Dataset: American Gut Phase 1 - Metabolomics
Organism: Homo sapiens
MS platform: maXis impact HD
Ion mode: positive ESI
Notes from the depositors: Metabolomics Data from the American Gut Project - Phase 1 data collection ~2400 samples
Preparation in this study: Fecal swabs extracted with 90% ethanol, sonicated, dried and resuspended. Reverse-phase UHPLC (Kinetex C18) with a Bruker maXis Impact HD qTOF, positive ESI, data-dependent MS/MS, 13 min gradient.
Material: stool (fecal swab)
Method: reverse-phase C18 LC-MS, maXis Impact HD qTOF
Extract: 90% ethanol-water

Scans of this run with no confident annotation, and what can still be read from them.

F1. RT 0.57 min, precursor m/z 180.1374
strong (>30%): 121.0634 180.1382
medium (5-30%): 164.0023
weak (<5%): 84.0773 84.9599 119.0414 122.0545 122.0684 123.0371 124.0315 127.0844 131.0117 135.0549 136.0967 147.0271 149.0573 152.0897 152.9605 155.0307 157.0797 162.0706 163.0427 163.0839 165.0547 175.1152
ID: Precursor loses C3H9N to 121.0634. Composition C11H18NO+; not identified further. A better scan would help confirm this. (p = 0.91)

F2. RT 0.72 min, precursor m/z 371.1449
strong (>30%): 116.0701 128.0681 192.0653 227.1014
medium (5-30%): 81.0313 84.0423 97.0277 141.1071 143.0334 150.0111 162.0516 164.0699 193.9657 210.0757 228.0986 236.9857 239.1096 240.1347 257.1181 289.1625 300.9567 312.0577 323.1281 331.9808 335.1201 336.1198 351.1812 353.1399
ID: Precursor loses 2 H2O to 335.1201. Fragments with one fitting formula: 116.0701 C5H10NO2+.

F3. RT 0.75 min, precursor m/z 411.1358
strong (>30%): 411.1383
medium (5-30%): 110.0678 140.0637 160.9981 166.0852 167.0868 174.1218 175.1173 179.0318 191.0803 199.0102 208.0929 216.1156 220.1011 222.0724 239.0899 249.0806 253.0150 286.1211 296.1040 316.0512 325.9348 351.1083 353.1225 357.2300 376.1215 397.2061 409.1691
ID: Precursor loses C6H10O5 to 249.0806. Fragments with one fitting formula: 174.1218 C7H16N3O2+.

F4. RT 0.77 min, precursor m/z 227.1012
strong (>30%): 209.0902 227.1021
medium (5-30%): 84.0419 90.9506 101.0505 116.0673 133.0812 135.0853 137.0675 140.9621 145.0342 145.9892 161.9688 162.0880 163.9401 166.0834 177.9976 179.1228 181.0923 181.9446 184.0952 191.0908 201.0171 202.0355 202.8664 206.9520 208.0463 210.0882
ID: Precursor loses H2O to 209.0902. Composition C10H15N2O4+; not identified further. A better scan would help confirm this.

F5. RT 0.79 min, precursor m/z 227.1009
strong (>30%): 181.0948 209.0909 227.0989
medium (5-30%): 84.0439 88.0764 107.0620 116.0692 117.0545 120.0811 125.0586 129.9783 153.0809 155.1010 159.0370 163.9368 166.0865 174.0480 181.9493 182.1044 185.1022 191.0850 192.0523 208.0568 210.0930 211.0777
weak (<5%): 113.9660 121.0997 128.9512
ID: Precursor loses CH2O2 to 181.0948. Fragments with one fitting formula: 117.0545 C5H9O3+, 116.0692 C5H10NO2+, 84.0439 C4H6NO+. Commonly read as 84.0439 (glutamate or glutamine fragment), though other structures fit.

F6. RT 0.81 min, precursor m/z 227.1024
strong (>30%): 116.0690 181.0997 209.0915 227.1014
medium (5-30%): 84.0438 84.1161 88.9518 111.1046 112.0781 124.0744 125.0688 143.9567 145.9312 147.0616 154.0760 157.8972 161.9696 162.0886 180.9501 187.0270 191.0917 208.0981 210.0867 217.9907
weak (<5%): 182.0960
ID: Precursor loses H2O to 209.0915. Assigned ions: 209.0915 C10H13N2O3+, 124.0744 C7H10NO+, 116.0690 C5H10NO2+, 84.0438 C4H6NO+. C10H15N2O4+; most likely C10H14N2O4 as [M+H]+. No structure assigned.

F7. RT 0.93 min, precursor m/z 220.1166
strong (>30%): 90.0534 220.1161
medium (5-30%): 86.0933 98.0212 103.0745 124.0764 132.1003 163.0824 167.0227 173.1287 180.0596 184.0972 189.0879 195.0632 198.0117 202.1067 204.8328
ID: Ion formula probably C9H18NO5+. (p = 0.76).
Candidates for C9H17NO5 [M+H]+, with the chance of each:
0.39 pantothenic acid, CC(C)(CO)C(O)C(=O)NCCC(=O)O
0.61 other

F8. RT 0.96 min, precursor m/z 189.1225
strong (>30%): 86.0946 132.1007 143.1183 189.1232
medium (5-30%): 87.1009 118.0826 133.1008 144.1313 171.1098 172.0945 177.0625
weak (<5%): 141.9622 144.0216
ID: Precursor loses H2O to 171.1098. Composition C8H17N2O3+; not identified further. A better scan would help confirm this.

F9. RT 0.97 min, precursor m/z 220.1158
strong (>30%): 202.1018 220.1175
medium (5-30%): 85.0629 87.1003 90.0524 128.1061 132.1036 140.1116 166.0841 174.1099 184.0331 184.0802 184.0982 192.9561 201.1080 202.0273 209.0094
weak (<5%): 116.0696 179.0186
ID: Precursor loses CH2O2 to 174.1099, 3 H2O to 166.0841. Fragments with one fitting formula: 116.0696 C5H10NO2+.

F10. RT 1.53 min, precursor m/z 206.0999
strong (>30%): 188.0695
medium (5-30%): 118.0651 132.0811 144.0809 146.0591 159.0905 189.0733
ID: Fragments with one fitting formula: 118.0651 C8H8N+.

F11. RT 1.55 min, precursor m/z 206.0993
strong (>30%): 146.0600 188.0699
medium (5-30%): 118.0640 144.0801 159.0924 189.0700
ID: Fragments with one fitting formula: 144.0801 C10H10N+, 118.0640 C8H8N+.

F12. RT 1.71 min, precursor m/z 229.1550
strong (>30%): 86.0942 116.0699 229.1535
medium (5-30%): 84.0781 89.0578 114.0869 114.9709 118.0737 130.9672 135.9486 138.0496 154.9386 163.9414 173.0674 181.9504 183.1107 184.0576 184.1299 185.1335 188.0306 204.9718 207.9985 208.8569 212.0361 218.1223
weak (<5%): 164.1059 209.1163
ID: Peaks explained: 183.1107 C9H15N2O2+, 164.1059 C10H14NO+, 116.0699 C5H10NO2+. C11H21N2O3+; most likely C11H20N2O3 as [M+H]+. No structure assigned. Class: Carboxylic acids and derivatives. (p = 0.84).
Candidates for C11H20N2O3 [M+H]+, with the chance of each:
0.17 H-Ile-Pro-OH, CCC(C)C(N)C(=O)N1CCCC1C(=O)O
0.83 other

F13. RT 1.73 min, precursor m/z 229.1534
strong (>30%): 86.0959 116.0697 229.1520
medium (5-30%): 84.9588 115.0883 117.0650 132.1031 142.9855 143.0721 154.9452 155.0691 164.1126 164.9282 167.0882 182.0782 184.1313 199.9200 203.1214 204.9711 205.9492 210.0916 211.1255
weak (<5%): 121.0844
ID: C11H21N2O3+; most likely C11H20N2O3 as [M+H]+. No structure assigned. Class: Carboxylic acids and derivatives. A better scan would help confirm this. (p = 0.85).
Candidates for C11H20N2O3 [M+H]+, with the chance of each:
0.15 Leucylproline, CC(C)CC(N)C(=O)N1CCCC1C(=O)O
0.04 H-Ile-Pro-OH, CCC(C)C(N)C(=O)N1CCCC1C(=O)O
0.81 other

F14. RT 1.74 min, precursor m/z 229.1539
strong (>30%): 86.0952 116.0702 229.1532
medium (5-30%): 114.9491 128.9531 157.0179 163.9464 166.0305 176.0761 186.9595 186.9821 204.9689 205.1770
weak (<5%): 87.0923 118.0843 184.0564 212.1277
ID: Peaks explained: 212.1277 C11H18NO3+, 116.0702 C5H10NO2+, 86.0952 C5H12N+. Ion formula probably C11H21N2O3+. Class: Carboxylic acids and derivatives. (p = 0.61).
Candidates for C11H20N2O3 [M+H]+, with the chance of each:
0.25 Leucylproline, CC(C)CC(N)C(=O)N1CCCC1C(=O)O
0.06 H-Ile-Pro-OH, CCC(C)C(N)C(=O)N1CCCC1C(=O)O
0.69 other

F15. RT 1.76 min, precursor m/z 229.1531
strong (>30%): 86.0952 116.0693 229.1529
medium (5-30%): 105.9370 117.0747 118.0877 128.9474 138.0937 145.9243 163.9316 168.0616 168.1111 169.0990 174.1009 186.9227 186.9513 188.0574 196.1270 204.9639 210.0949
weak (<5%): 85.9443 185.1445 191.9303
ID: C11H21N2O3+; most likely C11H20N2O3 as [M+H]+. No structure assigned. Class: Carboxylic acids and derivatives. A better scan would help confirm this. (p = 0.90).
Candidates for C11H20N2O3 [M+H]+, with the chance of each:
0.11 H-Ile-Pro-OH, CCC(C)C(N)C(=O)N1CCCC1C(=O)O
0.10 Leucylproline, CC(C)CC(N)C(=O)N1CCCC1C(=O)O
0.79 other

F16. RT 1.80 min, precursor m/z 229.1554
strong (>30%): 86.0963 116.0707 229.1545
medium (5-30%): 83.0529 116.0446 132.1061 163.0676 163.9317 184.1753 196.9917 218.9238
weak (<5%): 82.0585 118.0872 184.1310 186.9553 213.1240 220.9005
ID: C11H21N2O3+; most likely C11H20N2O3 as [M+H]+. No structure assigned. Class: Carboxylic acids and derivatives. A better scan would help confirm this. (p = 0.93).
Candidates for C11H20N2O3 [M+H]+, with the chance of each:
0.17 H-Ile-Pro-OH, CCC(C)C(N)C(=O)N1CCCC1C(=O)O
0.13 Leucylproline, CC(C)CC(N)C(=O)N1CCCC1C(=O)O
0.70 other

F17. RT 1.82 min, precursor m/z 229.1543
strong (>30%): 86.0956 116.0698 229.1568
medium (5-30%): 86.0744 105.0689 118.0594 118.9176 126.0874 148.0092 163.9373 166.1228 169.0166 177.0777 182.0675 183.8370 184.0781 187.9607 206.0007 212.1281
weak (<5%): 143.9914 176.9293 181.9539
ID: Fragments with one fitting formula: 116.0698 C5H10NO2+, 105.0689 C8H9+, 86.0956 C5H12N+. Commonly read as 86.0956 (leucine or isoleucine immonium), though other structures fit. Candidate ion formulas, none certain: C11H21N2O3+, score 0.27.

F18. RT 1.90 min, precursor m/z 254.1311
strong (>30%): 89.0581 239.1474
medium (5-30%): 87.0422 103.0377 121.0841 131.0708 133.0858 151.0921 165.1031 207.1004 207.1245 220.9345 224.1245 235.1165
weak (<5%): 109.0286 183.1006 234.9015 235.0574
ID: Fragments with one fitting formula: 121.0841 C5H13O3+.

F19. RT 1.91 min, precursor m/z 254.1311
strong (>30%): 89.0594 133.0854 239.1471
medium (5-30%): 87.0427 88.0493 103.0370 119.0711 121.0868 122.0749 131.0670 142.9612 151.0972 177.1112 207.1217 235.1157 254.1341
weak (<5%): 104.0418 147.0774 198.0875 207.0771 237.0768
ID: Unassigned.
